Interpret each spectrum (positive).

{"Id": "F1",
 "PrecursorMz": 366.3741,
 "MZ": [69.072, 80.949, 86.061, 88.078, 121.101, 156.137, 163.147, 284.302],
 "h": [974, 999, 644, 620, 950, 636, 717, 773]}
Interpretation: Ion formula probably C24H48NO+. Eluted at 620 s.

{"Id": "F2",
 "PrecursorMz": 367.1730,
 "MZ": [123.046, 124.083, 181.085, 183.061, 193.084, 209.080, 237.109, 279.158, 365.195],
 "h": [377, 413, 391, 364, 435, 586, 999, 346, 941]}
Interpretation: Ion formula probably C17H28NaO7+. This spectrum alone may not be enough to confirm it. Eluted at 569 s.

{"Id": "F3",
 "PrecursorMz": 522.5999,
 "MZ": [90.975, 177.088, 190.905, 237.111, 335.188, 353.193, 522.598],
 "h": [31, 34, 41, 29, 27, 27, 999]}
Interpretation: Ion formula probably C36H76N+. A better scan would help confirm this. Eluted at 612 s.

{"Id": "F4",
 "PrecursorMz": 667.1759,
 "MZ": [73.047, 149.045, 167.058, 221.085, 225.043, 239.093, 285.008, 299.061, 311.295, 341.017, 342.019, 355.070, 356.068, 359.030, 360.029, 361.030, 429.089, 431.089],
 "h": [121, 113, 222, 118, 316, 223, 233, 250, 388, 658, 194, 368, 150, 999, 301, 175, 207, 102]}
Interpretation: Likely siloxane background ion. Eluted at 604 s.

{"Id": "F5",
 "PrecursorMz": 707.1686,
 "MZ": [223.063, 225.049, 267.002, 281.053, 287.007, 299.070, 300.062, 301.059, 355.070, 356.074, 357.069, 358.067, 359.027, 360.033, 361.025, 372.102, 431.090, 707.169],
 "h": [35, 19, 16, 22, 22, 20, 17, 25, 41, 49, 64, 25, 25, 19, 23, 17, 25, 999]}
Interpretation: No formula scored well. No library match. Eluted at 603 s.

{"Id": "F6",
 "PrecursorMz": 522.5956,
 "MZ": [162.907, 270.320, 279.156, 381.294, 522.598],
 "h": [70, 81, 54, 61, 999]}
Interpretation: Ion formula probably C36H76N+. A better scan would help confirm this. Eluted at 546 s.

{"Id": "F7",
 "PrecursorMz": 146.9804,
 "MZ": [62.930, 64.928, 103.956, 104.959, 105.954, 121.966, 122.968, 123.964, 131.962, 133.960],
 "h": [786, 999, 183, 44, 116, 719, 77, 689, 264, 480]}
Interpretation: Likely inorganic or metal-containing ion. Eluted at 708 s.

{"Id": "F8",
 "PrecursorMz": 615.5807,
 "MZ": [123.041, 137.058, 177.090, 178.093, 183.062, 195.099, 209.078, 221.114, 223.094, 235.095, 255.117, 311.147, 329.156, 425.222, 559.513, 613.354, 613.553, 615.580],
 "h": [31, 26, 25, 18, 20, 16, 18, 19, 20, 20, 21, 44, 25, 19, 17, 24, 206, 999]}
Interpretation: The ion is C38H76N2NaO2+. This ion alone may not settle the call. Eluted at 705 s.

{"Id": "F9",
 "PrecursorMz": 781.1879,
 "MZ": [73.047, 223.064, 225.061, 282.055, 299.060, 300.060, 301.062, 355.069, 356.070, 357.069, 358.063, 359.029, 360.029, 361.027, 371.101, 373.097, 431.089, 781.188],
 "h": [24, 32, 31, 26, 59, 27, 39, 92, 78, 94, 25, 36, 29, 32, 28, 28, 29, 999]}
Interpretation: Likely siloxane background ion. A better scan would help confirm this. Eluted at 633 s.

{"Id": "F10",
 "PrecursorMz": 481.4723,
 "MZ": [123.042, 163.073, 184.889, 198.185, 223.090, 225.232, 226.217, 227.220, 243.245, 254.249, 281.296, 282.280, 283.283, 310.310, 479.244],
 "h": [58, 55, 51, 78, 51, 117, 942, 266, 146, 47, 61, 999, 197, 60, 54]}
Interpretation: Candidate ion formulas, none certain: C30H61N2O2+ (43% of fragment height). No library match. Eluted at 631 s.

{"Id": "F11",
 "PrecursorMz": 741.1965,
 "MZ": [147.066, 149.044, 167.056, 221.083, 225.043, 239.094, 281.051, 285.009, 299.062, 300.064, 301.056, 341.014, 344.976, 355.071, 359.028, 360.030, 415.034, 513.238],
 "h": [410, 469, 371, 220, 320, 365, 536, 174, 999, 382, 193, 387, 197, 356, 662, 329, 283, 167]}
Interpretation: By mass alone: 167.056 C6H7N4O2+, 147.066 C6H11O4+. No formula scored well. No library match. Eluted at 633 s.

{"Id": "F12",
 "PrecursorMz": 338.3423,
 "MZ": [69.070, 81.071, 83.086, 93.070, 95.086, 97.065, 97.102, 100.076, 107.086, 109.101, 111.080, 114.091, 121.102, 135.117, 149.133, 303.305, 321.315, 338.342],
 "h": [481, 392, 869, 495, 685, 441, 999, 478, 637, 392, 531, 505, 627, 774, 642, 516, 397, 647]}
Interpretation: Mass differences fit NH3 to 321.315, H2O + NH3 to 303.305. Ion C22H44NO+, likely [M+H]+ of C22H43NO; structure open. Likely class: Fatty Acyls. Eluted at 584 s.

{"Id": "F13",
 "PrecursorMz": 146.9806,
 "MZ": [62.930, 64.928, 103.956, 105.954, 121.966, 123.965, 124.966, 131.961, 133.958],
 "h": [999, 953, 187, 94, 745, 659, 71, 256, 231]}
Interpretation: Likely inorganic or metal-containing ion. Eluted at 616 s.

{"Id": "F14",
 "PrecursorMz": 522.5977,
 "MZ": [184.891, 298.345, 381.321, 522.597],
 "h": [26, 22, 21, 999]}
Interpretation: Ion formula probably C36H76N+. Eluted at 577 s.

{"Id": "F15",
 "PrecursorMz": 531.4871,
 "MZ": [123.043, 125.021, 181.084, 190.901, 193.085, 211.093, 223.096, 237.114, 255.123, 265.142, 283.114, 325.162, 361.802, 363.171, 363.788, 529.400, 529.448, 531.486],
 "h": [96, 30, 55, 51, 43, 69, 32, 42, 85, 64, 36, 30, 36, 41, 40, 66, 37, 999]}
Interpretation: The ion is C32H64N2NaO2+. This ion alone may not settle the call. Eluted at 670 s.

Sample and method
Source: Homo sapiens
Mass spectrometer: maXis
Preparation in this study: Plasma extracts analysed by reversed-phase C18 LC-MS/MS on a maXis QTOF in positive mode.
Sample: method: C18 reversed phase, positive mode, maXis QTOF; material: blood plasma
Study: ONR - Human-Plasma - QTOF
